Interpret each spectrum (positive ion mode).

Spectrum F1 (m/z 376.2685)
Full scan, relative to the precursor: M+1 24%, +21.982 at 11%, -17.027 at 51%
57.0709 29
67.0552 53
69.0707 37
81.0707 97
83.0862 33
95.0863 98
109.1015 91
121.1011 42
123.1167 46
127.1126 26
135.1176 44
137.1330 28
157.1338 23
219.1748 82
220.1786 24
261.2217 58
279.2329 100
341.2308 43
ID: By mass alone: 157.1338 C8H17N2O+, 137.1330 C10H17+, 135.1176 C10H15+, 127.1126 C8H15O+, 121.1011 C9H13+, 109.1015 C8H13+, 95.0863 C7H11+, 83.0862 C6H11+. No confident formula. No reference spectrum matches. Retention 883 s. Collision energy 30.

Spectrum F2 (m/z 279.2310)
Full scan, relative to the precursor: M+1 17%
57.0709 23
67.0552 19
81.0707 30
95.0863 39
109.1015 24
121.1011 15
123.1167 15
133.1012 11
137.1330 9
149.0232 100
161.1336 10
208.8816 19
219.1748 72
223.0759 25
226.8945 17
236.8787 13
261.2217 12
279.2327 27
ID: Ion formula C18H31O2+; adduct and structure open. Retention 883 s. Collision energy 30.
Peak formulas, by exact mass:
- m/z 57.0709 C4H9+
- m/z 67.0552 C5H7+
- m/z 81.0707 C6H9+ (C12H22O2 lost)
- m/z 95.0863 C7H11+ (C11H20O2 lost)
- m/z 109.1015 C8H13+ (C10H18O2 lost)
- m/z 121.1011 C9H13+ (C9H18O2 lost)
- m/z 123.1167 C9H15+ (C9H16O2 lost)
- m/z 133.1012 C10H13+ (C8H18O2 lost)
- m/z 137.1330 C10H17+ (C8H14O2 lost)
- m/z 161.1336 C12H17+ (C6H14O2 lost)
- m/z 219.1748 C15H23O+ (C3H8O lost)
- m/z 261.2217 C18H29O+ (H2O lost)
- m/z 279.2327 C18H31O2+ precursor

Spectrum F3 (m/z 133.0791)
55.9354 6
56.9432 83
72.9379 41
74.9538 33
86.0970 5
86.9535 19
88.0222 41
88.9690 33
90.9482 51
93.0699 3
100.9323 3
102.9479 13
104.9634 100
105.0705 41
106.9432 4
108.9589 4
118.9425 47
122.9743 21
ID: Tentative composition C5H13N2S+. Some main peaks are unassigned, so the spectrum may be mixed. The spectrum may be mixed. Retention 884 s. Collision energy 30.

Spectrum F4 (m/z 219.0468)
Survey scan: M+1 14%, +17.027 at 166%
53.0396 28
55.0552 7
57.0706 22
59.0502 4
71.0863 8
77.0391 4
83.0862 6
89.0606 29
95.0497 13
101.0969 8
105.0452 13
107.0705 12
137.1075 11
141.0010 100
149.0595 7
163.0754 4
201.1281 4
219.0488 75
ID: Likely Diphenylsulfone, O=S(=O)(c1ccccc1)c1ccccc1 (C12H10O2S, [M+H]+). Likely class: Benzene and substituted derivatives. Retention 885 s. Collision energy 30.
Candidates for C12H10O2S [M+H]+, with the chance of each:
- Diphenylsulfone, O=S(=O)(c1ccccc1)c1ccccc1 (89%)
- none of these (11%)
Peak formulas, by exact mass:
- m/z 53.0396 C4H5+ (C8H6O2S lost)
- m/z 55.0552 C4H7+ (C8H4O2S lost)
- m/z 95.0497 C6H7O+ (C6H4OS lost)
- m/z 141.0010 C6H5O2S+ (C6H6 lost)
- m/z 149.0595 C9H9O2+ (C3H2S lost)
- m/z 219.0488 C12H11O2S+ precursor

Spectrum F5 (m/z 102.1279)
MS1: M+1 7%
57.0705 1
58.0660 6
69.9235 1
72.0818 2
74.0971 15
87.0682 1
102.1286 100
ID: Likely Triethylamine, CCN(CC)CC (C6H15N, [M+H]+). Likely class: Organonitrogen compounds. Retention 885 s. Collision energy 30.
Candidates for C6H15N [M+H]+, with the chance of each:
- Triethylamine, CCN(CC)CC (77%)
- none of these (23%)
Peak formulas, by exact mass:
- m/z 57.0705 C4H9+ (C2H7N lost)
- m/z 58.0660 C3H8N+ (C3H8 lost)
- m/z 72.0818 C4H10N+ (C2H6 lost)
- m/z 74.0971 C4H12N+ (C2H4 lost)
- m/z 102.1286 C6H16N+ precursor

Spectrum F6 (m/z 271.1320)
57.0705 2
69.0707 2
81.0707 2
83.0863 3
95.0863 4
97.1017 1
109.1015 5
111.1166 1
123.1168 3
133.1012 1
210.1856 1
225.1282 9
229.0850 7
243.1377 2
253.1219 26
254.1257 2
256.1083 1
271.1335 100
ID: Likely formula C17H18O3 ([M+H]+, ion C17H19O3+). Retention 885 s. Collision energy 30.

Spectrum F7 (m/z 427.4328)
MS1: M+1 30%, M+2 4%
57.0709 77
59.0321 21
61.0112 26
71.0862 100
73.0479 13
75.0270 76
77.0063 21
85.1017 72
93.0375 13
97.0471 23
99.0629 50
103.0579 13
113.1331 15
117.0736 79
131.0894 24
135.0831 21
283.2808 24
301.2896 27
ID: By mass alone: 113.1331 C8H17+, 85.1017 C6H13+, 71.0862 C5H11+. No confident formula. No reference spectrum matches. Retention 886 s. Collision energy 30.

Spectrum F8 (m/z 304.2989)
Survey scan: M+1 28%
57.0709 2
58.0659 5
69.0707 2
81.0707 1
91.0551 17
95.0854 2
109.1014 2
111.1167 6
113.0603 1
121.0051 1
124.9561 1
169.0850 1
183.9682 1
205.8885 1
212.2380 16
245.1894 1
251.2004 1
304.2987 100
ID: By mass alone: 111.1167 C8H15+, 109.1014 C8H13+, 95.0854 C7H11+. No confident formula. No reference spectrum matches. Retention 886 s. Collision energy 30.

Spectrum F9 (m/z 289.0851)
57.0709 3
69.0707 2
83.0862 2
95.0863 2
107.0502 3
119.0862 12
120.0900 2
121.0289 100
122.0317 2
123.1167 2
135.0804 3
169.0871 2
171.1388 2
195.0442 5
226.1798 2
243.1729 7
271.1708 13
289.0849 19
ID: Likely formula C19H12O3 ([M+H]+, ion C19H13O3+). Retention 886 s. Collision energy 30.
Candidates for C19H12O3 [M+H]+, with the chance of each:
- O=C(c1ccc2oc3ccccc3c2c1)c1ccccc1O (in silico) (6%)
- O=C(c1ccc(O)cc1)c1ccc2oc3ccccc3c2c1 (in silico) (3%)
- O=C(c1ccc(O)cc1)c1cc2c(ccc3ccccc32)o1 (in silico) (3%)
- none of these (88%)
Peak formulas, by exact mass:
- m/z 121.0289 C7H5O2+ (C12H8O lost)
- m/z 195.0442 C13H7O2+ (C6H6O lost)
- m/z 289.0849 C19H13O3+ precursor

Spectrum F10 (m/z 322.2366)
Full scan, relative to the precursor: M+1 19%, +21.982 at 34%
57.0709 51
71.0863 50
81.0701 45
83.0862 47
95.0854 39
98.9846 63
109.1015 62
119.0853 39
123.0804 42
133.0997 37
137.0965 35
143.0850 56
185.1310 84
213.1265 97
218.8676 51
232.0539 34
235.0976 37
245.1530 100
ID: Tentative composition C19H32NO3+. Retention 888 s. Collision energy 30.

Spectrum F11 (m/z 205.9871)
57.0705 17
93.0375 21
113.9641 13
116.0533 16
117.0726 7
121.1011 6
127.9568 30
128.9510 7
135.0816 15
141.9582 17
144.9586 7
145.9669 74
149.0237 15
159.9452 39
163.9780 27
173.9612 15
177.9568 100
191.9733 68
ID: Likely inorganic or metal-containing ion. Retention 888 s. Collision energy 30.

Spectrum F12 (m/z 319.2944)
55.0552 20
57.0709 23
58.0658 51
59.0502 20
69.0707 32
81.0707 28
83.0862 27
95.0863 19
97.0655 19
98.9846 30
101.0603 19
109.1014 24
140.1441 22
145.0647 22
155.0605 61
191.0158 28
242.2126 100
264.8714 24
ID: By mass alone: 109.1014 C8H13+, 101.0603 C5H9O2+, 97.0655 C6H9O+, 95.0863 C7H11+, 83.0862 C6H11+, 58.0658 C3H8N+. No confident formula. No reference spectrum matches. Retention 888 s. Collision energy 30.

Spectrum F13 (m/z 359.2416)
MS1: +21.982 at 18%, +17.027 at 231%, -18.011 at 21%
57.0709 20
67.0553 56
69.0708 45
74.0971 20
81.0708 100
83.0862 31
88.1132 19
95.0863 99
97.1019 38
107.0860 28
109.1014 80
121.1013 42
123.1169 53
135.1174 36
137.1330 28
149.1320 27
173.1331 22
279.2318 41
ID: Likely formula C19H34O6 ([M+H]+, ion C19H35O6+). Retention 888 s. Collision energy 30.
Peak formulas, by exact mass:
- m/z 57.0709 C4H9+
- m/z 67.0553 C5H7+
- m/z 69.0708 C5H9+
- m/z 81.0708 C6H9+
- m/z 83.0862 C6H11+
- m/z 95.0863 C7H11+
- m/z 97.1019 C7H13+
- m/z 107.0860 C8H11+
- m/z 109.1014 C8H13+
- m/z 121.1013 C9H13+
- m/z 123.1169 C9H15+
- m/z 135.1174 C10H15+
- m/z 137.1330 C10H17+
- m/z 149.1320 C11H17+
- m/z 173.1331 C13H17+ (C6H18O6 lost)

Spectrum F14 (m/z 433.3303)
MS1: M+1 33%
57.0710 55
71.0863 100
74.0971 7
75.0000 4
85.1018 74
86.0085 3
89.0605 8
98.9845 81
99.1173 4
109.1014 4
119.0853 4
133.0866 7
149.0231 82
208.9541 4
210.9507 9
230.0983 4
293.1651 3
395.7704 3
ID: Likely formula C27H44O4 ([M+H]+, ion C27H45O4+). Likely class: Benzene and substituted derivatives. Retention 889 s. Collision energy 30.
Candidates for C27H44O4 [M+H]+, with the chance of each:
- CC(C)CCCCCCCOC(=O)c1ccccc1C(=O)OCCCCCCC(C)C (14%)
- 2-O-decyl 1-O-nonyl benzene-1,2-dicarboxylate, CCCCCCCCCCOC(=O)c1ccccc1C(=O)OCCCCCCCCC (9%)
- none of these (77%)
Peak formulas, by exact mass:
- m/z 57.0710 C4H9+
- m/z 71.0863 C5H11+
- m/z 85.1018 C6H13+
- m/z 119.0853 C9H11+
- m/z 149.0231 C8H5O3+

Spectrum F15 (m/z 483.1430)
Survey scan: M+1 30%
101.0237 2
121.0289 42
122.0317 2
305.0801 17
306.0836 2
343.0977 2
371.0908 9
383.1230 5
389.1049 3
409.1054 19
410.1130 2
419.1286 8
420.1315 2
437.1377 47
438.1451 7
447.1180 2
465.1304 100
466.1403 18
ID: Likely formula C29H22O7 ([M+H]+, ion C29H23O7+). Retention 890 s. Collision energy 30.

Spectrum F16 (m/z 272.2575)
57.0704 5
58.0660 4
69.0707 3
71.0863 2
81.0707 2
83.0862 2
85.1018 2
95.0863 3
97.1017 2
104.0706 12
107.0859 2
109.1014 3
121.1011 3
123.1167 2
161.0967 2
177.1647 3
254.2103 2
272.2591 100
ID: Likely formula C16H33NO2 ([M+H]+, ion C16H34NO2+). Retention 890 s. Collision energy 30.
Candidates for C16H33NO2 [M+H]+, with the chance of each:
- 2-(Dodecyldimethylammonio)acetate, CCCCCCCCCCCC[N+](C)(C)CC(=O)[O-] (17%)
- none of these (83%)
Peak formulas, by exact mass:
- m/z 57.0704 C4H9+
- m/z 58.0660 C3H8N+
- m/z 69.0707 C5H9+
- m/z 71.0863 C5H11+
- m/z 81.0707 C6H9+ (C10H25NO2 lost)
- m/z 83.0862 C6H11+ (C10H23NO2 lost)
- m/z 85.1018 C6H13+ (C10H21NO2 lost)
- m/z 95.0863 C7H11+ (C9H23NO2 lost)
- m/z 97.1017 C7H13+ (C9H21NO2 lost)
- m/z 104.0706 C4H10NO2+ (C12H24 lost)
- m/z 107.0859 C8H11+ (C8H23NO2 lost)
- m/z 109.1014 C8H13+ (C8H21NO2 lost)
- m/z 121.1011 C9H13+ (C7H21NO2 lost)
- m/z 123.1167 C9H15+ (C7H19NO2 lost)
- m/z 177.1647 C13H21+ (C3H13NO2 lost)
- m/z 272.2591 C16H34NO2+ precursor

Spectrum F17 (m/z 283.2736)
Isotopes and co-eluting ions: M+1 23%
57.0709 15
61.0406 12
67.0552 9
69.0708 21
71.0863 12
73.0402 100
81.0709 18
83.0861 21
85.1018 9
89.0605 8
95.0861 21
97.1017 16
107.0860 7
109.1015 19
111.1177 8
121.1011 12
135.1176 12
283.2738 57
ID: Likely formula C17H34N2O ([M+H]+, ion C17H35N2O+). Retention 892 s. Collision energy 30.
Candidates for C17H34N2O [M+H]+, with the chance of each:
- [(Z)-hexadec-7-enyl]urea, CCCCCCCCC=CCCCCCCNC(N)=O (46%)
- none of these (54%)
Peak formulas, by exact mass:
- m/z 57.0709 C4H9+
- m/z 67.0552 C5H7+
- m/z 69.0708 C5H9+
- m/z 71.0863 C5H11+
- m/z 73.0402 C2H5N2O+
- m/z 81.0709 C6H9+
- m/z 83.0861 C6H11+
- m/z 85.1018 C6H13+ (C11H22N2O lost)
- m/z 95.0861 C7H11+ (C10H24N2O lost)
- m/z 97.1017 C7H13+ (C10H22N2O lost)
- m/z 107.0860 C8H11+ (C9H24N2O lost)
- m/z 109.1015 C8H13+ (C9H22N2O lost)
- m/z 111.1177 C8H15+ (C9H20N2O lost)
- m/z 121.1011 C9H13+ (C8H22N2O lost)
- m/z 135.1176 C10H15+ (C7H20N2O lost)
- m/z 283.2738 C17H35N2O+ precursor

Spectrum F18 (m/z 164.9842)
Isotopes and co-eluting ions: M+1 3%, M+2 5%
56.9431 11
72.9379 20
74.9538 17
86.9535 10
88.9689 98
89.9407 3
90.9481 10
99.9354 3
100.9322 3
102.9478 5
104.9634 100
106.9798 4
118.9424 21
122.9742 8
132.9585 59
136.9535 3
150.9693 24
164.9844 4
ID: Likely inorganic or metal-containing ion. Retention 892 s. Collision energy 30.

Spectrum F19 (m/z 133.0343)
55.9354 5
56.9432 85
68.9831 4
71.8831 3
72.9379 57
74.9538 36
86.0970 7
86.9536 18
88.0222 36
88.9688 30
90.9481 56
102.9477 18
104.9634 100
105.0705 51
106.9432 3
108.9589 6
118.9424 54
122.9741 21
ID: Likely inorganic or metal-containing ion. Retention 892 s. Collision energy 30.

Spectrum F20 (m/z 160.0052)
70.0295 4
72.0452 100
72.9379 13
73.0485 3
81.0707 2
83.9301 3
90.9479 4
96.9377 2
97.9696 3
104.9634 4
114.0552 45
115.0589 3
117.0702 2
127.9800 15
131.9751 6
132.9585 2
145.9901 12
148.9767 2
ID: Likely inorganic or metal-containing ion. Retention 892 s. Collision energy 30.

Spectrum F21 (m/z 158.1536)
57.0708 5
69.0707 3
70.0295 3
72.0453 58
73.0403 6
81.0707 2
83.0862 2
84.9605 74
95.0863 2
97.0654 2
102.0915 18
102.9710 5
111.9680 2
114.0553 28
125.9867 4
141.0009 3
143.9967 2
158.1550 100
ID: Likely formula C9H19NO ([M+H]+, ion C9H20NO+). Retention 893 s. Collision energy 30.

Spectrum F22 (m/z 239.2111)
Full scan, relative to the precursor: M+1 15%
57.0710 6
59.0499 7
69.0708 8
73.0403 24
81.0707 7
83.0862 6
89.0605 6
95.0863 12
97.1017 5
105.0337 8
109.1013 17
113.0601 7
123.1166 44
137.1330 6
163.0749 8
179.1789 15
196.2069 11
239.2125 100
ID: Neutral losses: HNCO to 196.2069. By mass alone: 137.1330 C10H17+, 109.1013 C8H13+, 97.1017 C7H13+, 95.0863 C7H11+, 83.0862 C6H11+, 81.0707 C6H9+, 73.0403 C2H5N2O+, 59.0499 C3H7O+. No confident formula. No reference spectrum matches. Retention 894 s. Collision energy 30.

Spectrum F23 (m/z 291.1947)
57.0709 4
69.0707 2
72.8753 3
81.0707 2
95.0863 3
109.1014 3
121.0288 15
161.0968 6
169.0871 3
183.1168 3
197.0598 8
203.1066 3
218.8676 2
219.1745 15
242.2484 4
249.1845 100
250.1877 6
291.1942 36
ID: Tentative composition C18H27O3+. The call may need more than this one scan. Retention 895 s. Collision energy 30.

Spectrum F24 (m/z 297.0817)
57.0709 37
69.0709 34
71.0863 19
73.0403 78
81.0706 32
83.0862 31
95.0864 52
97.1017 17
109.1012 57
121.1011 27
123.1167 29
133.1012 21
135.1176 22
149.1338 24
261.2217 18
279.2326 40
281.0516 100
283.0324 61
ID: By mass alone: 135.1176 C10H15+, 97.1017 C7H13+, 95.0864 C7H11+, 83.0862 C6H11+, 81.0706 C6H9+, 73.0403 C2H5N2O+, 71.0863 C5H11+. No confident formula. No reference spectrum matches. Retention 897 s. Collision energy 30.

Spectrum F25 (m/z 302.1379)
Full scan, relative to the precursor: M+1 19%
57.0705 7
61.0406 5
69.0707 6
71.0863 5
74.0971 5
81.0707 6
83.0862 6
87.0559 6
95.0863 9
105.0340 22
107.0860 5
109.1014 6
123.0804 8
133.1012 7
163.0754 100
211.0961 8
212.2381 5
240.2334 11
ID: [M+NH4]+ of C17H16O4; best candidate, uncertain: CC(COC(=O)c1ccccc1)OC(=O)c1ccccc1. Likely class: Benzene and substituted derivatives. Retention 897 s. Collision energy 30.
Candidates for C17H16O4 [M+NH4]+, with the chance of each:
- CC(COC(=O)c1ccccc1)OC(=O)c1ccccc1 (66%)
- none of these (34%)
Peak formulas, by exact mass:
- m/z 57.0705 C4H9+
- m/z 69.0707 C5H9+
- m/z 71.0863 C5H11+
- m/z 81.0707 C6H9+
- m/z 83.0862 C6H11+
- m/z 95.0863 C7H11+
- m/z 105.0340 C7H5O+ (C10H15NO3 lost)
- m/z 107.0860 C8H11+ (C9H9NO4 lost)
- m/z 109.1014 C8H13+ (C9H7NO4 lost)
- m/z 123.0804 C8H11O+ (C9H9NO3 lost)
- m/z 133.1012 C10H13+ (C7H7NO4 lost)
- m/z 163.0754 C10H11O2+ (C7H9NO2 lost)

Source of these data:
Source: Homo sapiens
Acquired on: Agilent 6545 QTOF
Run details: strain: MDA-MB-231; extract: 80% methanol; material: breast cancer cells; genotype: KDM2B knockdown (shKDM2B); chromatography: Reversed phase; Agilent InfityLab Poroshell 120 SB-C18 (100 x 2.1mm, 2.7um)
Project: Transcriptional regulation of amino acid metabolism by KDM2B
